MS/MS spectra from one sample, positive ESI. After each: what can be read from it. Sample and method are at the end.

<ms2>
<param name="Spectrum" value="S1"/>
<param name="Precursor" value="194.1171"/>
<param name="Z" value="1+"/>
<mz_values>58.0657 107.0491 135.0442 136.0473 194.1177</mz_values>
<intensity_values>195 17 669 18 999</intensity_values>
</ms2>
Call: Tentatively (4-carboxyphenyl)methyl-trimethylazanium, C[N+](C)(C)Cc1ccc(C(=O)O)cc1 (C11H16NO2, [M]+). Confidence 0.58. RT = 221 s.
Peaks: 194.1177 C11H16NO2+ (precursor); 135.0442 C8H7O2+; 58.0657 C3H8N+
Ranked candidates for C11H16NO2 [M]+: (4-carboxyphenyl)methyl-trimethylazanium, C[N+](C)(C)Cc1ccc(C(=O)O)cc1, p=58%; (3-carboxyphenyl)methyl-trimethylazanium, C[N+](C)(C)Cc1cccc(C(=O)O)c1, p=6%; other, p=36%

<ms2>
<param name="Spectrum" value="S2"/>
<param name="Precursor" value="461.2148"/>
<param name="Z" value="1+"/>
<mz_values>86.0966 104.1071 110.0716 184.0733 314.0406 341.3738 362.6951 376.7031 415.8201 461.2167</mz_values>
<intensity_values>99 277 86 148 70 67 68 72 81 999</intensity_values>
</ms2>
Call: Low-mass fragments fit 104.1071 C5H14NO+, 86.0966 C5H12N+. No formula scored well. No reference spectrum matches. RT = 208 s

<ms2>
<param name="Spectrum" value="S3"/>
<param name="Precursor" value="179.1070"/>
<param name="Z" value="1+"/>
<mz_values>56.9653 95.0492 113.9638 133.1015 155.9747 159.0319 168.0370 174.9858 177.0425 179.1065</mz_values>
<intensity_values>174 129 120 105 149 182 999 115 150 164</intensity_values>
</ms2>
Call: Tentative composition C11H15O2+. Much of the strong signal is not assigned to this ion. RT = 191 s

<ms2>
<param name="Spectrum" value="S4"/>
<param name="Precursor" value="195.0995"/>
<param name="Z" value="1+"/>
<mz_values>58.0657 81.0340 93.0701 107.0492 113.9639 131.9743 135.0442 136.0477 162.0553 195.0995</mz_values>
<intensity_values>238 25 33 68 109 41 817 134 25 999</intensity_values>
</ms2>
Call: Low-mass fragments fit 58.0657 C3H8N+. No formula scored well. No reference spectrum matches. RT = 194 s

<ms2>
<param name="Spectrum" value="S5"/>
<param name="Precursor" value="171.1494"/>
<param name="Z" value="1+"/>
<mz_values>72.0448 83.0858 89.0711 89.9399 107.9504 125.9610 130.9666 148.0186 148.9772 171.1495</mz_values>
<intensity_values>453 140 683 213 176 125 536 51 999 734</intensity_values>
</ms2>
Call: Tentative composition C9H19N2O+. Much of the strong signal is not assigned to this ion. RT = 234 s

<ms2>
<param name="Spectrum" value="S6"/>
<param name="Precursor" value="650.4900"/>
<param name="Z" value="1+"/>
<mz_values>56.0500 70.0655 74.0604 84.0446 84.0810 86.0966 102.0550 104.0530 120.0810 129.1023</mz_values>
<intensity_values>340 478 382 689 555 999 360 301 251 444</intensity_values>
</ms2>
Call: Low-mass fragments fit 129.1023 C6H13N2O+, 120.0810 C8H10N+, 102.0550 C4H8NO2+, 86.0966 C5H12N+, 84.0810 C5H10N+, 84.0446 C4H6NO+, 74.0604 C3H8NO+, 70.0655 C4H8N+, 56.0500 C3H6N+. No formula scored well. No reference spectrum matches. RT = 248 s

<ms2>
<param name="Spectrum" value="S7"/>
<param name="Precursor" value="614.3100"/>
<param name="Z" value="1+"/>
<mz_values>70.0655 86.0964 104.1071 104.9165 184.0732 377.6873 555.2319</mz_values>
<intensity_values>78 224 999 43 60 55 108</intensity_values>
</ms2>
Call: Tentative composition C30H49NO10P+. This scan alone may not settle the call. Confidence 0.79. RT = 240 s.
Peaks: 184.0732 C5H15NO4P+; 104.1071 C5H14NO+; 86.0964 C5H12N+; 70.0655 C4H8N+

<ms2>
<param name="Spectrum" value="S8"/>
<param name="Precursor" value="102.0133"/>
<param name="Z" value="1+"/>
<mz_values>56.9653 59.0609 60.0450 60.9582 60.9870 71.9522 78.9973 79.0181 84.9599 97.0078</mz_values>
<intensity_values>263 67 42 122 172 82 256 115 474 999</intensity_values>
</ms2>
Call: Likely inorganic or metal-containing ion. Confidence 0.80. RT = 184 s

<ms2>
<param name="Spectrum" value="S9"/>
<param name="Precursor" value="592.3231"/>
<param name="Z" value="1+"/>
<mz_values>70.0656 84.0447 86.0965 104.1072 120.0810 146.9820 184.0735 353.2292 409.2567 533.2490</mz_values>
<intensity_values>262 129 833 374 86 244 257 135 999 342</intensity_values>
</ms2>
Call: Tentatively the lipid LPC 18:1;O3 (C26H52NO10P, [M+Na]+). Confidence 0.53. RT = 219 s.
Peaks: 533.2490 C23H43NaO10P+; 409.2567 C21H38NaO6+; 353.2292 C18H34NaO5+; 146.9820 C2H5NaO4P+; 120.0810 C8H10N+; 104.1072 C5H14NO+; 86.0965 C5H12N+; 84.0447 C4H6NO+; 70.0656 C4H8N+

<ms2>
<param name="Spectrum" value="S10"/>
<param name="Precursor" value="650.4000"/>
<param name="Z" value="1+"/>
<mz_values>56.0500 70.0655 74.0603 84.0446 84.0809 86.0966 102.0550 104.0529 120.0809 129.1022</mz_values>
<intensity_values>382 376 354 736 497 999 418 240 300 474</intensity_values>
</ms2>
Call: Low-mass fragments fit 129.1022 C6H13N2O+, 120.0809 C8H10N+, 102.0550 C4H8NO2+, 86.0966 C5H12N+, 84.0809 C5H10N+, 84.0446 C4H6NO+, 74.0603 C3H8NO+, 70.0655 C4H8N+, 56.0500 C3H6N+. No formula scored well. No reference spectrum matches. RT = 245 s

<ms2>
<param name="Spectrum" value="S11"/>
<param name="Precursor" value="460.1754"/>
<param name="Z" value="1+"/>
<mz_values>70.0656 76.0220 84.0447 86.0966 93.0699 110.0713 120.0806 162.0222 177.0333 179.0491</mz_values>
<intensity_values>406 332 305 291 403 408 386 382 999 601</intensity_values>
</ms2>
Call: Tentative composition C19H30N3O8S+. Confidence 0.59. RT = 178 s.
Peaks: 162.0222 C5H8NO3S+; 120.0806 C8H10N+; 110.0713 C5H8N3+; 93.0699 C7H9+; 86.0966 C5H12N+; 84.0447 C4H6NO+; 76.0220 C2H6NS+; 70.0656 C4H8N+
Ranked candidates for C19H29N3O8S [M+H]+: CCC=CC=CC(CC(=O)O)SCC(NC(=O)CCC(N)C(=O)O)C(=O)NCC(=O)O (in silico), p=18%; other, p=82%

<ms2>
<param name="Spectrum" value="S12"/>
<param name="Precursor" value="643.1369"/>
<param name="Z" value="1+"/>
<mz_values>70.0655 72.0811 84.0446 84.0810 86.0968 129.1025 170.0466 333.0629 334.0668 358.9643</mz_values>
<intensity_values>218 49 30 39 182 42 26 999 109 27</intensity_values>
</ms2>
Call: [2M+Na]+ of C12H14N4O4S, probably Sulfadimethoxine, COc1cc(NS(=O)(=O)c2ccc(N)cc2)nc(OC)n1. Class: Benzene and substituted derivatives. This ion alone may not settle the call. Confidence 0.74. RT = 217 s.
Peaks: 129.1025 C6H13N2O+; 86.0968 C5H12N+; 72.0811 C4H10N+; 70.0655 C4H8N+

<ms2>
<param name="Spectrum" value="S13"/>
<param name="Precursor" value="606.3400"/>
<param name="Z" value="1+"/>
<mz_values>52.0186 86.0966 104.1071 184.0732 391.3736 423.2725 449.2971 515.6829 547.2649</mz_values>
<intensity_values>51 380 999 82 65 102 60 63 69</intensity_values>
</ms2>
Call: Low-mass fragments fit 104.1071 C5H14NO+, 86.0966 C5H12N+, 52.0186 C3H2N+. No formula scored well. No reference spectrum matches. RT = 247 s

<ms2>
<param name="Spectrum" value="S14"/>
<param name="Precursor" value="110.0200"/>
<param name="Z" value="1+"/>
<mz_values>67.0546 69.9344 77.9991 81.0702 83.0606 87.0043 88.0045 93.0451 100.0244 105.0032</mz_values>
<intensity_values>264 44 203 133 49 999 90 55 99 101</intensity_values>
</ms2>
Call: Reads as magnesium adduct ion (MgC2H4N3O+). This scan alone may not settle the call. Confidence 0.89. RT = 183 s

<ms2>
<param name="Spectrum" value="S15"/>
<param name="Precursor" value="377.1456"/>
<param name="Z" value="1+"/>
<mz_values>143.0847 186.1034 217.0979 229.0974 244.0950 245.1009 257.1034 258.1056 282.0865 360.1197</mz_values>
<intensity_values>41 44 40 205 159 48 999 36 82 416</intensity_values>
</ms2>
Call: [M+H]+ of C17H20N4O6, probably Riboflavin, Cc1cc2nc3c(=O)[nH]c(=O)nc-3n(CC(O)C(O)C(O)CO)c2cc1C. Class: Pteridines and derivatives. Confidence 0.80. RT = 180 s.
Peaks: 360.1197 C17H18N3O6+; 282.0865 C15H12N3O3+; 257.1034 C13H13N4O2+ (piece *Cn1c2nc(=O)[nH]c(=O)c-2nc2cc(C)c(C)cc21); 229.0974 C13H13N2O2+; 217.0979 C12H13N2O2+; 186.1034 C11H12N3+; 143.0847 C11H11+
Ranked candidates for C17H20N4O6 [M+H]+: Riboflavin, Cc1cc2nc3c(=O)[nH]c(=O)nc-3n(CC(O)C(O)C(O)CO)c2cc1C, p=80%; other, p=20%

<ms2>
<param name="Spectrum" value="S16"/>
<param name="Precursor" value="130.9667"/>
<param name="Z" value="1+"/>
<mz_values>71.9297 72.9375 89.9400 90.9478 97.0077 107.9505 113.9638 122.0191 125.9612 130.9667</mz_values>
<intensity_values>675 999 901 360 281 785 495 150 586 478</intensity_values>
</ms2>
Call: Reads as iron adduct ion (FeC2H5NO2+). Confidence 0.97. RT = 188 s

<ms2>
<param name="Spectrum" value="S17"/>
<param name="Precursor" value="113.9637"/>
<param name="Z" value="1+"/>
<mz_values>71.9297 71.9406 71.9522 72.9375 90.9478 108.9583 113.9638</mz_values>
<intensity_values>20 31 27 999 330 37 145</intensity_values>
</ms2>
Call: Likely inorganic or metal-containing ion. Confidence 0.80. RT = 249 s

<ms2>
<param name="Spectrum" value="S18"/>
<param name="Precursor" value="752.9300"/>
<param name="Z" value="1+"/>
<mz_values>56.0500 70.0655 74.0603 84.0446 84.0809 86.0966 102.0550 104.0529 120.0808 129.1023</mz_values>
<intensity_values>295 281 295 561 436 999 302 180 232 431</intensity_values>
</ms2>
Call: Low-mass fragments fit 129.1023 C6H13N2O+, 120.0808 C8H10N+, 102.0550 C4H8NO2+, 86.0966 C5H12N+, 84.0809 C5H10N+, 84.0446 C4H6NO+, 74.0603 C3H8NO+, 70.0655 C4H8N+, 56.0500 C3H6N+. No formula scored well. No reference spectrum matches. RT = 249 s

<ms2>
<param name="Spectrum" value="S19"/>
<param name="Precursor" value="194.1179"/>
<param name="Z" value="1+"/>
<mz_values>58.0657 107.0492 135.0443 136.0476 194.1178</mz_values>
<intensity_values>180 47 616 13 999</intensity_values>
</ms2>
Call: Tentatively (4-carboxyphenyl)methyl-trimethylazanium, C[N+](C)(C)Cc1ccc(C(=O)O)cc1 (C11H16NO2, [M]+). Confidence 0.58. RT = 190 s.
Peaks: 194.1178 C11H16NO2+ (precursor); 135.0443 C8H7O2+; 107.0492 C7H7O+; 58.0657 C3H8N+
Ranked candidates for C11H16NO2 [M]+: (4-carboxyphenyl)methyl-trimethylazanium, C[N+](C)(C)Cc1ccc(C(=O)O)cc1, p=58%; (3-carboxyphenyl)methyl-trimethylazanium, C[N+](C)(C)Cc1cccc(C(=O)O)c1, p=6%; other, p=36%

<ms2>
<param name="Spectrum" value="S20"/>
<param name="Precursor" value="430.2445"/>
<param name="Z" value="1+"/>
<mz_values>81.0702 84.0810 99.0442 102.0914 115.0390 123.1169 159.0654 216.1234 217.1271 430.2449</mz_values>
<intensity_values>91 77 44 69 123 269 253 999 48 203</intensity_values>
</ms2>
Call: [M+H]+ of C21H35NO8, probably COC(=O)CCC(=O)OCCN1C(C)(C)CC(OC(=O)CCC(=O)OC)CC1(C)C. Class: Carboxylic acids and derivatives. Confidence 0.78. RT = 186 s.
Peaks: 430.2449 C21H36NO8+ (precursor); 216.1234 C10H18NO4+; 159.0654 C7H11O4+ (piece *CCOC(=O)CCC(=O)OC); 123.1169 C9H15+; 115.0390 C5H7O3+ (piece *C(=O)CCC(=O)OC); 102.0914 C5H12NO+; 99.0442 C5H7O2+; 84.0810 C5H10N+ tetrahydropyridinium (piperidine type); 81.0702 C6H9+
Ranked candidates for C21H35NO8 [M+H]+: COC(=O)CCC(=O)OCCN1C(C)(C)CC(OC(=O)CCC(=O)OC)CC1(C)C, p=78%; other, p=22%

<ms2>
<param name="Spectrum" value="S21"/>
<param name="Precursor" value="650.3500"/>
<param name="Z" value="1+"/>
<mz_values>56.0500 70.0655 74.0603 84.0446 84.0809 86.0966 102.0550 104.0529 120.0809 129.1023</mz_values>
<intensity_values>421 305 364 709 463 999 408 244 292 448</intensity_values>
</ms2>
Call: Low-mass fragments fit 129.1023 C6H13N2O+, 120.0809 C8H10N+, 102.0550 C4H8NO2+, 86.0966 C5H12N+, 84.0809 C5H10N+, 84.0446 C4H6NO+, 74.0603 C3H8NO+, 70.0655 C4H8N+, 56.0500 C3H6N+. No formula scored well. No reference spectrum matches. RT = 242 s

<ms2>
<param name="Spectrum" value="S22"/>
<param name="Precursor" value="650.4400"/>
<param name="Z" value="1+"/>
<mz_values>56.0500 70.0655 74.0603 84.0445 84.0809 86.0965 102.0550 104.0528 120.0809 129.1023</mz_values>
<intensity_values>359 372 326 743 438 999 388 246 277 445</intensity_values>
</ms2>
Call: Low-mass fragments fit 129.1023 C6H13N2O+, 120.0809 C8H10N+, 102.0550 C4H8NO2+, 86.0965 C5H12N+, 84.0809 C5H10N+, 84.0445 C4H6NO+, 74.0603 C3H8NO+, 70.0655 C4H8N+, 56.0500 C3H6N+. No formula scored well. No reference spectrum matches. RT = 246 s

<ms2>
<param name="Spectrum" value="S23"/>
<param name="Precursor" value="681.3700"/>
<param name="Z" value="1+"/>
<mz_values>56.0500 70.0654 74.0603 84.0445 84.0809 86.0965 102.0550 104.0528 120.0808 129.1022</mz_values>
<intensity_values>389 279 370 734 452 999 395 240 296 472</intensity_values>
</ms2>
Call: Low-mass fragments fit 129.1022 C6H13N2O+, 120.0808 C8H10N+, 102.0550 C4H8NO2+, 86.0965 C5H12N+, 84.0809 C5H10N+, 84.0445 C4H6NO+, 74.0603 C3H8NO+, 70.0654 C4H8N+, 56.0500 C3H6N+. No formula scored well. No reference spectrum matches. RT = 243 s

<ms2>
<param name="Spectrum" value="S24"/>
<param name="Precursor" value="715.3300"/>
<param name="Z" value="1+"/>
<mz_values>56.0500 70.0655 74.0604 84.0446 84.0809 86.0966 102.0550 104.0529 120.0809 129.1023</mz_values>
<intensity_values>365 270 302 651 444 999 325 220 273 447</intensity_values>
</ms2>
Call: Low-mass fragments fit 129.1023 C6H13N2O+, 120.0809 C8H10N+, 102.0550 C4H8NO2+, 86.0966 C5H12N+, 84.0809 C5H10N+, 84.0446 C4H6NO+, 74.0604 C3H8NO+, 70.0655 C4H8N+, 56.0500 C3H6N+. No formula scored well. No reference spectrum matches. RT = 248 s

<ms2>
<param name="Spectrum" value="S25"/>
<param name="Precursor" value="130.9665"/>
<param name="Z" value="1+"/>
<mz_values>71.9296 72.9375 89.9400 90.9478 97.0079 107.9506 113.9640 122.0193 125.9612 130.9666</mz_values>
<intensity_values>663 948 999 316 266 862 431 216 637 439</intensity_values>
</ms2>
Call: Reads as iron adduct ion (FeC2H5NO2+). Confidence 0.97. RT = 230 s

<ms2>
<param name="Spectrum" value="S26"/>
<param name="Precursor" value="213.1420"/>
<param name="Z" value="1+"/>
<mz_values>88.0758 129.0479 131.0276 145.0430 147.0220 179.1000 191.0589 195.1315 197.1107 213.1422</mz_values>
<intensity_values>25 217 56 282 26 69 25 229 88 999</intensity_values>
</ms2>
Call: Mass differences fit H2O to 195.1315. No formula scored well. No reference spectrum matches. RT = 214 s

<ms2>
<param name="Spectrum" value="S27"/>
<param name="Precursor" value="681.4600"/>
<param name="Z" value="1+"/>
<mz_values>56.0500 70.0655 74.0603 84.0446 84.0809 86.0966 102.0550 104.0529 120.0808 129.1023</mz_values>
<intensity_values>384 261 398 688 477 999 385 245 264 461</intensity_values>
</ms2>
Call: Low-mass fragments fit 129.1023 C6H13N2O+, 120.0808 C8H10N+, 102.0550 C4H8NO2+, 86.0966 C5H12N+, 84.0809 C5H10N+, 84.0446 C4H6NO+, 74.0603 C3H8NO+, 70.0655 C4H8N+, 56.0500 C3H6N+. No formula scored well. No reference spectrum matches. RT = 243 s

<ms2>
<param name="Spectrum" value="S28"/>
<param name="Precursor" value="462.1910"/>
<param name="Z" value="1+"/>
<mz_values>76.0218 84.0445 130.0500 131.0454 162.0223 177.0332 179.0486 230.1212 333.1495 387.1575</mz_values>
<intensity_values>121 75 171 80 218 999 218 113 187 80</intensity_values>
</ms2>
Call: Ion C19H32N3O8S+, likely [M+H]+ of C19H31N3O8S; structure open. Class: Carboxylic acids and derivatives. Confidence 0.87. RT = 195 s.
Peaks: 387.1575 C17H27N2O6S+; 333.1495 C14H25N2O5S+; 230.1212 C11H20NO2S+; 162.0223 C5H8NO3S+; 131.0454 C4H7N2O3+; 130.0500 C5H8NO3+; 84.0445 C4H6NO+; 76.0218 C2H6NS+

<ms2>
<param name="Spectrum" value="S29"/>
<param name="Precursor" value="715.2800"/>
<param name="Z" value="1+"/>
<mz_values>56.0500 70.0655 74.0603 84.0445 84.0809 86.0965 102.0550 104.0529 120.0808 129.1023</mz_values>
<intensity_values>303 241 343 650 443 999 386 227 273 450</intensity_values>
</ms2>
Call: Low-mass fragments fit 129.1023 C6H13N2O+, 120.0808 C8H10N+, 102.0550 C4H8NO2+, 86.0965 C5H12N+, 84.0809 C5H10N+, 84.0445 C4H6NO+, 74.0603 C3H8NO+, 70.0655 C4H8N+, 56.0500 C3H6N+. No formula scored well. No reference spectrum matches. RT = 246 s

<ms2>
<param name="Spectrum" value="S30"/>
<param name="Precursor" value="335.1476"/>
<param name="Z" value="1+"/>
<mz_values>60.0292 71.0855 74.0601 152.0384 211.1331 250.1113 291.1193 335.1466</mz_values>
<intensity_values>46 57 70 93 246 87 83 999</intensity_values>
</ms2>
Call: Tentative composition C16H24NaO6+. This scan alone may not settle the call. Confidence 0.52. RT = 199 s.
Peaks: 335.1466 C16H24NaO6+ (precursor); 291.1193 C14H20NaO5+; 211.1331 C12H19O3+; 71.0855 C5H11+

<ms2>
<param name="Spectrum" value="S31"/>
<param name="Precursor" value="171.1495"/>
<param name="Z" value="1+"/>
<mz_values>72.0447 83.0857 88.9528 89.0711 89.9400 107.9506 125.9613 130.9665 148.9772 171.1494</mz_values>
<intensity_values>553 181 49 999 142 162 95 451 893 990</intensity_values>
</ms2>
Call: Tentatively 3-Cyclohexyl-1,1-dimethylurea, CN(C)C(=O)NC1CCCCC1 (C9H18N2O, [M+H]+). Confidence 0.60. RT = 198 s.
Peaks: 171.1494 C9H19N2O+ (precursor); 89.0711 C3H9N2O+; 83.0857 C6H11+; 72.0447 C3H6NO+
Ranked candidates for C9H18N2O [M+H]+: 3-Cyclohexyl-1,1-dimethylurea, CN(C)C(=O)NC1CCCCC1, p=60%; other, p=40%

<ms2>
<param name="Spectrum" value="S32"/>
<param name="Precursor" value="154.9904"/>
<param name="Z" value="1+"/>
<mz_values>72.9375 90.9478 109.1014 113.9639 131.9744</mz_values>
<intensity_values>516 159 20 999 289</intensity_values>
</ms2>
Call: Likely inorganic or metal-containing ion. Confidence 0.80. RT = 192 s

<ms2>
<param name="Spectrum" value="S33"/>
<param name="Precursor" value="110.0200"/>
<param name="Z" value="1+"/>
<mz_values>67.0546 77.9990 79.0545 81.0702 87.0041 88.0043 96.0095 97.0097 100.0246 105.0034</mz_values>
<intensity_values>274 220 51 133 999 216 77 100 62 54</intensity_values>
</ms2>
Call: Reads as magnesium adduct ion (MgC2H4N3O+). This scan alone may not settle the call. Confidence 0.89. RT = 236 s

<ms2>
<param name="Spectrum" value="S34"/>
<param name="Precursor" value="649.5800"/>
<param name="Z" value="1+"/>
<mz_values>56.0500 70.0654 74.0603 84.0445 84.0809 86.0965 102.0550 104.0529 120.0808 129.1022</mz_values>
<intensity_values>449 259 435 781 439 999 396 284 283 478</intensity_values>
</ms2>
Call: Low-mass fragments fit 129.1022 C6H13N2O+, 120.0808 C8H10N+, 102.0550 C4H8NO2+, 86.0965 C5H12N+, 84.0809 C5H10N+, 84.0445 C4H6NO+, 74.0603 C3H8NO+, 70.0654 C4H8N+, 56.0500 C3H6N+. No formula scored well. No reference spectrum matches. RT = 245 s

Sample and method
Organism or sample type: Mus musculus
Acquired on: Q Exactive
Study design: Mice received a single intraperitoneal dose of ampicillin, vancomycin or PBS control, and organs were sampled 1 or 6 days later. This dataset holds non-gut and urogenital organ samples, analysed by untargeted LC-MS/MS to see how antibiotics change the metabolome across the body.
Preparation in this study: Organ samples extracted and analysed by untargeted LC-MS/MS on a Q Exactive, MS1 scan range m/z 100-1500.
Sex: female
Dataset: ABX 3D Mouse Plates 22-28
